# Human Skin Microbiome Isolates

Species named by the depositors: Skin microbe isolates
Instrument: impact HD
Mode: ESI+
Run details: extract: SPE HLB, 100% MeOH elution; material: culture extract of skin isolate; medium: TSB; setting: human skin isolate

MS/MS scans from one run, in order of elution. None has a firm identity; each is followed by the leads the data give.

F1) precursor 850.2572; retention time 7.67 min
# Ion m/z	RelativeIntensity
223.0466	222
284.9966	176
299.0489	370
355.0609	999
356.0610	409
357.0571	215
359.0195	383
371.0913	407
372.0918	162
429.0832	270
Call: Best ion formula, uncertain: C42H44NO18+. This ion alone may not settle the call. Estimated probability 0.78.
Fragment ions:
  223.0466 C10H9NO5+•
  284.9966 C6H7NO12+•
  356.0610 C14H14NO10+
  371.0913 C23H15O5+
  429.0832 C24H15NO7+•

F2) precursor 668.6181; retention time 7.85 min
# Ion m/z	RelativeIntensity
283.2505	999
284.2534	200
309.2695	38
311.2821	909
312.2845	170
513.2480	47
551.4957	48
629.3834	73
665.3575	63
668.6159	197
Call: Ranked ion formulas (unconfirmed): C41H82NO5+ 0.19. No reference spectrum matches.

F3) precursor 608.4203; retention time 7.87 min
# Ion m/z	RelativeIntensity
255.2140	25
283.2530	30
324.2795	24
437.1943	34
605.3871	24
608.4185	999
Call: Best ion formula, uncertain: C31H64NO6P2+. A better scan would help confirm this.
